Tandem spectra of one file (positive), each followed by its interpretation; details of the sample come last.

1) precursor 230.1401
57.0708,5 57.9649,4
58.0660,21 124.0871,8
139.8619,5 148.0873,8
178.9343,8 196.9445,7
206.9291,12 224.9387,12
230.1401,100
No confident formula. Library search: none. Retention 5.5 min.

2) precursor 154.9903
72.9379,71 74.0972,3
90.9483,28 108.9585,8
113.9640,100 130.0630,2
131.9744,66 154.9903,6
Likely inorganic or metal-containing ion. Retention 5.9 min.

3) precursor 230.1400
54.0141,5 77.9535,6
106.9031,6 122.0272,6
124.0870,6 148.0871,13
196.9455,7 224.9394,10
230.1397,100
Best ion formula, uncertain: C12H16N5+. A better scan would help confirm this. Retention 6.0 min.

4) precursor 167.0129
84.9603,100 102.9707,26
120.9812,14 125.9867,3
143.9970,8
Likely inorganic or metal-containing ion. Retention 5.0 min.

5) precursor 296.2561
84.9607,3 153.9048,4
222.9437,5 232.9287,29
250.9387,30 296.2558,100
Likely inorganic or metal-containing ion. Retention 4.9 min.

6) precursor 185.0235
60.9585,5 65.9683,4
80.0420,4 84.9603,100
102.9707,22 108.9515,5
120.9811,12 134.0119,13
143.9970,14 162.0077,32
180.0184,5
Probably not a sample metabolite as such: calcium adduct ion, CaC5H9N2O3+. Retention 4.8 min.

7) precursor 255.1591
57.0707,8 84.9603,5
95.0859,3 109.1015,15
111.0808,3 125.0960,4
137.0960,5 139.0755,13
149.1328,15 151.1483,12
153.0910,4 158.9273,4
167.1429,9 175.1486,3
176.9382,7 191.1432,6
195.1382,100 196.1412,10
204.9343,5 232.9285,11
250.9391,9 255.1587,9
Mass differences fit C2H4O2 to 195.1382, C6H10O4 to 109.1015. Fragments: 195.1382 C12H19O2+, 149.1328 C11H17+, 109.1015 C8H13+. Likely formula C14H22O4 ([M+H]+, ion C14H23O4+). Retention 4.8 min.

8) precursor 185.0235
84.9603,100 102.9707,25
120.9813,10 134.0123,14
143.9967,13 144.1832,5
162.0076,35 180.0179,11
Probably not a sample metabolite as such: calcium adduct ion, CaC5H9N2O3+. Retention 5.3 min.

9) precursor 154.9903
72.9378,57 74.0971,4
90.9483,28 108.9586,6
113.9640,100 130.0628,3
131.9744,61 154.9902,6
Likely inorganic or metal-containing ion. Retention 4.8 min.

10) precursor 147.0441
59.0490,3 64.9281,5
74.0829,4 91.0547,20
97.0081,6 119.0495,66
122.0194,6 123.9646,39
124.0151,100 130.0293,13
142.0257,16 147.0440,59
Mass differences fit CO to 119.0495. Fragment formulas: 119.0495 C8H7O+, 91.0547 C7H7+. Composition C9H7O2+; not identified further. Possibly formed in the source. Much of the strong signal is not assigned to this ion. Retention 5.9 min.

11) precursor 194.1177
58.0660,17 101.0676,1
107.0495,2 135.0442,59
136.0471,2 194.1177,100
Mass differences fit C3H9N to 135.0442. Fragments: 135.0442 C8H7O2+, 58.0660 C3H8N+. Tentatively (4-carboxyphenyl)methyl-trimethylazanium, C[N+](C)(C)Cc1ccc(C(=O)O)cc1 (C11H16NO2, [M]+). Retention 5.1 min.
Chance of each structure for C11H16NO2 [M]+: (4-carboxyphenyl)methyl-trimethylazanium, C[N+](C)(C)Cc1ccc(C(=O)O)cc1 (0.58); (3-carboxyphenyl)methyl-trimethylazanium, C[N+](C)(C)Cc1cccc(C(=O)O)c1 (0.06); other (0.36)

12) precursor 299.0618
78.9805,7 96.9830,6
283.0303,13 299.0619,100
Likely metal adduct ion. A better scan would help confirm this. Retention 5.8 min.

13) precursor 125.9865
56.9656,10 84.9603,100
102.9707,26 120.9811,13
Probably not a sample metabolite as such: calcium adduct ion, CaC3H4NO2+. Retention 5.6 min.

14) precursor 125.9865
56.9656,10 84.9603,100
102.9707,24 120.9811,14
Probably not a sample metabolite as such: calcium adduct ion, CaC3H4NO2+. Retention 4.6 min.

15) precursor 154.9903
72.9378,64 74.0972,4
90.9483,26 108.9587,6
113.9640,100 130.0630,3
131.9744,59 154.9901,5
Likely inorganic or metal-containing ion. Retention 5.4 min.

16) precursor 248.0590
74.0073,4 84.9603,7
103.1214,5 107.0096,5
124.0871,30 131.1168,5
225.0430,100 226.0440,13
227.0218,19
Likely siloxane background ion. Retention 4.7 min.

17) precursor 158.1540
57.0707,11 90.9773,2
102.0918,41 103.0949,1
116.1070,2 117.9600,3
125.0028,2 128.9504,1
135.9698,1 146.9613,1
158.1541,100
Mass differences fit C4H8 to 102.0918. Likely formula C9H19NO ([M+H]+, ion C9H20NO+). A better scan would help confirm this. Retention 4.6 min.

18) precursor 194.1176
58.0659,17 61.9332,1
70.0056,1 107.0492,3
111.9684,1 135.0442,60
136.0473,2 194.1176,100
Mass differences fit C3H9N to 135.0442. Fragments: 135.0442 C8H7O2+, 107.0492 C7H7O+, 58.0659 C3H8N+. Tentatively (4-carboxyphenyl)methyl-trimethylazanium, C[N+](C)(C)Cc1ccc(C(=O)O)cc1 (C11H16NO2, [M]+). Retention 4.6 min.
Chance of each structure for C11H16NO2 [M]+: (4-carboxyphenyl)methyl-trimethylazanium, C[N+](C)(C)Cc1ccc(C(=O)O)cc1 (0.58); (3-carboxyphenyl)methyl-trimethylazanium, C[N+](C)(C)Cc1cccc(C(=O)O)c1 (0.06); other (0.36)

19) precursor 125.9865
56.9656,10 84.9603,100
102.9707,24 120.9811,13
Probably not a sample metabolite as such: calcium adduct ion, CaC3H4NO2+. Retention 5.1 min.

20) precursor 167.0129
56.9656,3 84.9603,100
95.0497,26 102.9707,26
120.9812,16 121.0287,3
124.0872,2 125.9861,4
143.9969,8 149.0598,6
Likely inorganic or metal-containing ion. Retention 5.6 min.

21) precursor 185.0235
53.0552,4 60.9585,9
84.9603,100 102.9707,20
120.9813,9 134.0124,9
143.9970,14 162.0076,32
Probably not a sample metabolite as such: calcium adduct ion, CaC5H9N2O3+. Retention 5.8 min.

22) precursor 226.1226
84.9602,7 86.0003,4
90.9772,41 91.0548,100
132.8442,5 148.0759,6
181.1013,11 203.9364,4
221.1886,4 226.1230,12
Mass differences fit CH3NO to 181.1013. Best ion formula, uncertain: C15H16NO+. This spectrum alone may not be enough to confirm it. Retention 5.0 min.

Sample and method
Mass spectrometer: Q Exactive
Run type: blank
Method: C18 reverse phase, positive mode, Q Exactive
Title: ONR Primary - Stool and Plasma
Tags: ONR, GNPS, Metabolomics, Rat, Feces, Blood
